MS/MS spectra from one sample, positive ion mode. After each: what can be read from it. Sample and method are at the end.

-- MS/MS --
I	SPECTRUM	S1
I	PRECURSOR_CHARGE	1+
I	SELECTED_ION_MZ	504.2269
70.0656, 0.492 = C4H8N+
72.0812, 0.597 = C4H10N+
84.0447, 0.443 = C4H6NO+
84.0810, 0.252 = C5H10N+
86.0967, 1.000 = C5H12N+
87.0555, 0.213 = C3H7N2O+
88.0395, 0.151 = C3H6NO2+
101.0713, 0.199 = C4H9N2O+
102.0551, 0.486 = C4H8NO2+
110.0714, 0.134 = C5H8N3+
129.1029, 0.154 = C6H13N2O+
132.1021, 0.248 = C6H14NO2+
159.0767, 0.281 = C6H11N2O3+
186.0877, 0.171 = C7H12N3O3+
187.0715, 0.354 = C7H11N2O4+
187.1075, 0.133 = C8H15N2O3+
197.1290, 0.156 = C10H17N2O2+
201.1241, 0.133 = C9H17N2O3+
216.0985, 0.162 = C8H14N3O4+
226.0826, 0.172 = C9H12N3O4+
243.1336, 0.266 = C11H19N2O4+
244.0924, 0.310 = C9H14N3O5+
-> C20H34N5O10+; most likely C20H33N5O10 as [M+H]+. No structure assigned. (p = 0.74). Retention 85 s.

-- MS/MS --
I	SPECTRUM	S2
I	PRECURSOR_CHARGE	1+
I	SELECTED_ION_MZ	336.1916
60.0449, 0.095 = C2H6NO+
60.0561, 0.091
70.0655, 0.307 = C4H8N+
72.0812, 0.320 = C4H10N+
84.0446, 0.097 = C4H6NO+
84.0810, 0.292 = C5H10N+
86.0966, 0.375 = C5H12N+
87.0554, 0.130 = C3H7N2O+
104.0532, 0.104
116.0708, 0.121 = C5H10NO2+
129.1023, 0.103 = C6H13N2O+
138.0526, 0.102
140.0684, 0.159
143.0817, 0.862 = C6H11N2O2+
146.0601, 0.088 = C9H8NO+
188.0709, 0.176 = C11H10NO2+
191.0851, 0.381 = C15H11+
219.0802, 0.160
229.0975, 0.206
237.1213, 0.408
302.1020, 0.105
336.1903, 1.000 = C17H26N3O4+ (precursor)
-> Best ion formula, uncertain: C17H26N3O4+. The call may need more than this one scan. (p = 0.51). Retention 81 s.
Candidates for C17H25N3O4 [M+H]+, with the chance of each: Val-Ala-Phe, CC(NC(=O)C(N)C(C)C)C(=O)NC(Cc1ccccc1)C(=O)O (16%); Ala-Val-Phe, CC(N)C(=O)NC(C(=O)NC(Cc1ccccc1)C(=O)O)C(C)C (5%); something else (79%)

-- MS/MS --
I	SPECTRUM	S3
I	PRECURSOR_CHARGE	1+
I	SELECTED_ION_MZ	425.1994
70.0656, 0.434 = C4H8N+
72.0812, 0.228 = C4H10N+
84.0446, 0.125 = C4H6NO+
84.0810, 0.363 = C5H10N+
86.0966, 1.000 = C5H12N+
96.0445, 0.118 = C5H6NO+
110.0714, 0.513 = C5H8N3+
116.0706, 0.195 = C5H10NO2+
120.0809, 0.482
136.0759, 0.677 = C8H10NO+
164.1072, 0.346 = C10H14NO+
194.1178, 0.142 = C11H16NO2+
195.0885, 0.217
228.0692, 0.123
230.1391, 0.315 = C11H20NO4+
249.1602, 0.342 = C14H21N2O2+
341.1535, 0.695
342.1564, 0.143
371.1653, 0.332
389.1746, 0.364
407.1866, 0.172
425.1949, 0.177
-> C17H30N4NaO7+; most likely C17H30N4O7 as [M+Na]+. No structure assigned. Another ion of the same compound would help confirm this. (p = 0.84). Retention 79 s.

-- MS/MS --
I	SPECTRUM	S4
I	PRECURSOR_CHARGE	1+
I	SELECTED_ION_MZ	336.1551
60.0449, 0.070 = C2H6NO+
60.0561, 0.066
70.0655, 0.202 = C4H8N+
72.0812, 0.172 = C4H10N+
84.0810, 0.165 = C5H10N+
86.0967, 0.202 = C5H12N+
87.0554, 0.168 = C3H7N2O+
104.0530, 0.104
116.0710, 0.065 = C5H10NO2+
140.0683, 0.100
143.0817, 1.000 = C6H11N2O2+
144.0837, 0.070
146.0602, 0.075 = C9H8NO+
156.0803, 0.059 = C11H10N+
188.0707, 0.194 = C11H10NO2+
191.0851, 0.522 = C15H11+
219.0801, 0.211 = C14H9N3+•
229.0975, 0.201 = C13H13N2O2+
237.1212, 0.239
301.1182, 0.056 = C16H17N2O4+ loss of H2O + NH3
302.1018, 0.101
319.1281, 0.066 = C16H19N2O5+ loss of NH3
-> C16H22N3O5+; most likely C16H21N3O5 as [M+H]+. No structure assigned. A better scan would help confirm this. (p = 0.87). Retention 80 s.

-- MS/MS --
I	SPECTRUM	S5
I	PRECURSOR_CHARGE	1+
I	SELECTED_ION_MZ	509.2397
70.0655, 1.000 = C4H8N+
72.0811, 0.205 = C4H10N+
74.0603, 0.139 = C3H8NO+
84.0448, 0.149 = C4H6NO+
84.0809, 0.194 = C5H10N+
86.0966, 0.251 = C5H12N+
87.0555, 0.085 = C3H7N2O+
88.0393, 0.071 = C3H6NO2+
101.0712, 0.067 = C4H9N2O+
102.0552, 0.111 = C4H8NO2+
110.0713, 0.132 = C5H8N3+
116.0707, 0.109 = C5H10NO2+
120.0811, 0.250
129.0660, 0.071 = C5H9N2O2+
129.1021, 0.060 = C6H13N2O+
136.0759, 0.265 = C8H10NO+
203.1027, 0.110 = C8H15N2O4+
216.0982, 0.083 = C8H14N3O4+
230.0781, 0.067 = C8H12N3O5+
240.0980, 0.071 = C10H14N3O4+
279.1337, 0.554 = C14H19N2O4+
280.1353, 0.073
-> Best ion formula, uncertain: C27H33N4O6+. (p = 0.55). Retention 85 s.

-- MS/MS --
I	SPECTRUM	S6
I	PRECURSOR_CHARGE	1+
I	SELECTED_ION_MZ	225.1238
84.0810, 0.146 = C5H10N+
93.0701, 0.035
120.0810, 0.022
130.0865, 0.091 = C6H12NO2+ loss of C5H5NO
134.0966, 0.824 = C9H12N+ loss of C2H5NO3
135.1000, 0.086
161.1076, 1.000 = C10H13N2+ loss of CH2O2 + H2O
162.0914, 0.029
162.1109, 0.120
165.0550, 0.046 = C9H9O3+ loss of C2H8N2
179.1181, 0.079 = C10H15N2O+ loss of CH2O2
197.1286, 0.215 = C10H17N2O2+ loss of CO
198.1321, 0.025
225.1237, 0.172 = C11H17N2O3+ (precursor)
-> C11H17N2O3+; most likely C11H16N2O3 as [M+H]+. No structure assigned. Likely class: Carboxylic acids and derivatives. (p = 0.81). Retention 82 s.
Candidates for C11H16N2O3 [M+H]+, with the chance of each: 2-amino-6-(2-formylpyrrol-1-yl)hexanoic acid, NC(CCCCn1cccc1C=O)C(=O)O (20%); O=CNC(CCCCn1cccc1)C(=O)O (in silico) (5%); something else (75%)

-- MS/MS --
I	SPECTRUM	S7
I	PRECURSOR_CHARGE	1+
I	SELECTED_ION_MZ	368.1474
60.0449, 0.209 = C2H6NO+
70.0655, 0.688 = C4H8N+
72.0812, 0.555 = C4H10N+
74.0605, 0.310 = C3H8NO+
84.0447, 0.207 = C4H6NO+
84.0810, 0.543 = C5H10N+
86.0967, 0.891 = C5H12N+
110.0715, 1.000
116.0708, 0.257 = C5H10NO2+
120.0808, 0.285
125.0711, 0.181
132.1022, 0.271 = C6H14NO2+
136.0758, 0.282 = C8H10NO+
143.0818, 0.415
166.0612, 0.257
171.0767, 0.428
209.1404, 0.185 = C12H19NO2+•
237.1362, 0.267 = C13H19NO3+•
251.1500, 0.200
268.1271, 0.191
284.1605, 0.736 = C16H23NNaO2+ loss of C3O3
315.1341, 0.285
-> Best ion formula, uncertain: C19H23NNaO5+. (p = 0.56). Retention 82 s.
Candidates for C19H23NO5 [M+Na]+, with the chance of each: Semorphone, COCCN1CCC23c4c5ccc(O)c4OC2C(=O)CCC3(O)C1C5 (46%); something else (54%)

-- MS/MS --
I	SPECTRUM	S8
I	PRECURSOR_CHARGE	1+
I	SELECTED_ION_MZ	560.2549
70.0655, 1.000 = C4H8N+
72.0812, 0.266 = C4H10N+
74.0603, 0.128 = C3H8NO+
84.0445, 0.206 = C4H6NO+
84.0811, 0.149 = C5H10N+
86.0966, 0.608 = C5H12N+
87.0553, 0.128 = C3H7N2O+
88.0395, 0.241 = C3H6NO2+
101.0711, 0.116 = C4H9N2O+
102.0551, 0.270 = C4H8NO2+
116.0709, 0.102 = C5H10NO2+
120.0809, 0.096
129.1024, 0.099 = C6H13N2O+
187.0718, 0.164 = C7H11N2O4+
201.1233, 0.198 = C9H17N2O3+
209.0926, 0.139 = C10H13N2O3+
215.1395, 0.781 = C10H19N2O3+
217.1194, 0.096 = C9H17N2O4+
229.1187, 0.095 = C10H17N2O4+
244.0930, 0.111 = C9H14N3O5+
245.0771, 0.099 = C9H13N2O6+
324.1188, 0.127 = C14H18N3O6+
-> Best ion formula, uncertain: C23H38N5O11+. (p = 0.68). Retention 82 s.

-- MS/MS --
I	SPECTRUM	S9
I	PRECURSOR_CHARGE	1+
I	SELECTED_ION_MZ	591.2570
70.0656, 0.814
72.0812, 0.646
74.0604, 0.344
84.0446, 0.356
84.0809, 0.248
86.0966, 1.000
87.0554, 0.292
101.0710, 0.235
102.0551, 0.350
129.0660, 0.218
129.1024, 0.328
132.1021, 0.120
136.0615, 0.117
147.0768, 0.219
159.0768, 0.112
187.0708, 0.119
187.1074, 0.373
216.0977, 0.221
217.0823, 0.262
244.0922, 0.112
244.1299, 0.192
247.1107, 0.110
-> By mass alone: 102.0551 C4H8NO2+, 101.0710 C4H9N2O+, 87.0554 C3H7N2O+, 86.0966 C5H12N+, 84.0809 C5H10N+, 84.0446 C4H6NO+, 74.0604 C3H8NO+, 72.0812 C4H10N+, 70.0656 C4H8N+. Retention 82 s.

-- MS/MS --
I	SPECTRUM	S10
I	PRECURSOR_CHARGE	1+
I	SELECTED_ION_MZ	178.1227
55.9350, 0.009
58.0657, 0.192 = C3H8N+
59.0734, 0.013
73.0288, 0.047
88.0218, 0.009
91.0543, 0.103 = C7H7+ loss of C4H9NO
105.0337, 0.018 = C7H5O+ loss of C4H11N
119.0493, 0.452 = C8H7O+ loss of C3H9N
120.0526, 0.041
128.9509, 0.032
134.0602, 0.022 = C8H8NO+ loss of C3H8
135.9458, 0.014
146.9615, 0.021
149.0121, 0.012
178.1228, 1.000 = C11H16NO+ (precursor)
-> Tentatively trimethyl(phenacyl)azanium, C[N+](C)(C)CC(=O)c1ccccc1 or a related isomer (C11H16NO, [M]+). (p = 0.51). Retention 85 s.
Candidates for C11H16NO [M]+, with the chance of each: trimethyl(phenacyl)azanium, C[N+](C)(C)CC(=O)c1ccccc1 (45%); something else (55%)

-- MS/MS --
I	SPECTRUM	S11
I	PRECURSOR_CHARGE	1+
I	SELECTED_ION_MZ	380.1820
55.0549, 0.023
70.0656, 0.069 = C4H8N+
72.0812, 0.541 = C4H10N+
73.0844, 0.025
74.0604, 0.085 = C3H8NO+
84.0446, 0.043 = C4H6NO+
84.0810, 0.047 = C5H10N+
86.0966, 0.134 = C5H12N+
102.0554, 0.021
116.0709, 0.023
118.0864, 0.033
120.0810, 1.000
121.0843, 0.073
129.0661, 0.027
159.0767, 0.038
166.0864, 0.030
177.1021, 0.035
216.0983, 0.048 = C8H14N3O4+
219.1497, 0.407 = C13H19N2O+
220.1532, 0.055
247.1443, 0.127 = C14H19N2O2+
281.1133, 0.105 = C13H17N2O5+ loss of C5H9NO
-> Tentatively Val-Phe-Asp, CC(C)C(N)C(=O)NC(Cc1ccccc1)C(=O)NC(CC(=O)O)C(=O)O or a related isomer (C18H25N3O6, [M+H]+). Likely class: Polypeptides. (p = 0.62). Retention 83 s.
Candidates for C18H25N3O6 [M+H]+, with the chance of each: Val-Phe-Asp, CC(C)C(N)C(=O)NC(Cc1ccccc1)C(=O)NC(CC(=O)O)C(=O)O (62%); something else (38%)

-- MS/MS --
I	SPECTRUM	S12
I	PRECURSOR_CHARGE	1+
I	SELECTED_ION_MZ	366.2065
58.0657, 0.157 = C3H8N+
70.0655, 0.389 = C4H8N+
72.0812, 0.241 = C4H10N+
84.0810, 0.220 = C5H10N+
85.0286, 0.125 = C4H5O2+
86.0602, 1.000 = C4H8NO+
86.0966, 0.937 = C5H12N+
110.0714, 0.122 = C5H8N3+
116.0708, 0.114 = C5H10NO2+
120.0810, 0.248
132.1021, 0.514 = C6H14NO2+
136.0759, 0.608 = C8H10NO+
142.0501, 0.175 = C6H8NO3+
157.1340, 0.105 = C8H17N2O+
199.1446, 0.137 = C10H19N2O2+
203.1394, 0.448 = C9H19N2O3+
245.1499, 0.682 = C11H21N2O4+
246.1533, 0.124
249.1600, 0.306 = C14H21N2O2+
252.0955, 0.149
268.1272, 0.126
281.1493, 0.261
-> Best ion formula, uncertain: C15H32N3O5S+. Another ion of the same compound would help confirm this. (p = 0.67). Retention 83 s.

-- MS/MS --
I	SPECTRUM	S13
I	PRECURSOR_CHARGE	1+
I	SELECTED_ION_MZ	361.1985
70.0655, 0.098 = C4H8N+
72.0812, 0.081 = C4H10N+
74.0604, 0.066 = C3H8NO+
84.0810, 0.073 = C5H10N+
86.0966, 1.000 = C5H12N+
87.0998, 0.066
110.0714, 0.085
116.0708, 0.145 = C5H10NO2+
156.0770, 0.096
164.1072, 0.174 = C10H14NO+
182.1177, 0.078 = C10H16NO2+
199.1806, 0.272 = C11H23N2O+
200.1279, 0.535 = C10H18NO3+
201.1317, 0.059
218.1392, 0.093 = C10H20NO4+
227.1759, 0.109 = C12H23N2O2+
229.1552, 0.057 = C11H21N2O3+
247.1290, 0.080 = C10H19N2O5+
307.1649, 0.378 = C16H23N2O4+ loss of 3 H2O
308.1683, 0.074
325.1761, 0.270 = C16H25N2O5+ loss of 2 H2O
343.1872, 0.102 = C16H27N2O6+ loss of H2O
-> C16H29N2O7+; most likely C16H28N2O7 as [M+H]+. No structure assigned. Likely class: Carboxylic acids and derivatives. (p = 0.90). Retention 85 s.

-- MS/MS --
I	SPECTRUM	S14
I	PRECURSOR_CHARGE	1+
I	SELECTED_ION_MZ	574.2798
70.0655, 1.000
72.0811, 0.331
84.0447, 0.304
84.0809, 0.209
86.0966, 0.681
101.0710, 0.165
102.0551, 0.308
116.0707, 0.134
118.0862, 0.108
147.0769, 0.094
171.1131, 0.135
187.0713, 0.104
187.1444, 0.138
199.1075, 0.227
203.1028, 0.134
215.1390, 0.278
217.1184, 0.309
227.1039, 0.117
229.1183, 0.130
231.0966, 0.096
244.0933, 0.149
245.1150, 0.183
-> By mass alone: 118.0862 C5H12NO2+, 116.0707 C5H10NO2+, 102.0551 C4H8NO2+, 101.0710 C4H9N2O+, 86.0966 C5H12N+, 84.0809 C5H10N+, 84.0447 C4H6NO+, 72.0811 C4H10N+, 70.0655 C4H8N+. Retention 84 s.

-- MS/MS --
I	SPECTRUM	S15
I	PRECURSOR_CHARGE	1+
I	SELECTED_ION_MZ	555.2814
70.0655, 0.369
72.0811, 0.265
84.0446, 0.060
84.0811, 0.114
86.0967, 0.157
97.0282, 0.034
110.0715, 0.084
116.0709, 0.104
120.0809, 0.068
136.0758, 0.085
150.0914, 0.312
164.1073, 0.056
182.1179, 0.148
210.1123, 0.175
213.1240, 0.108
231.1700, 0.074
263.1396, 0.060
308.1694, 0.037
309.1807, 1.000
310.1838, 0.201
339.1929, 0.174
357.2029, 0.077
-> By mass alone: 116.0709 C5H10NO2+, 86.0967 C5H12N+, 84.0811 C5H10N+, 84.0446 C4H6NO+, 72.0811 C4H10N+, 70.0655 C4H8N+. Retention 84 s.

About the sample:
Source: Mus musculus
Instrument: Q Exactive
Study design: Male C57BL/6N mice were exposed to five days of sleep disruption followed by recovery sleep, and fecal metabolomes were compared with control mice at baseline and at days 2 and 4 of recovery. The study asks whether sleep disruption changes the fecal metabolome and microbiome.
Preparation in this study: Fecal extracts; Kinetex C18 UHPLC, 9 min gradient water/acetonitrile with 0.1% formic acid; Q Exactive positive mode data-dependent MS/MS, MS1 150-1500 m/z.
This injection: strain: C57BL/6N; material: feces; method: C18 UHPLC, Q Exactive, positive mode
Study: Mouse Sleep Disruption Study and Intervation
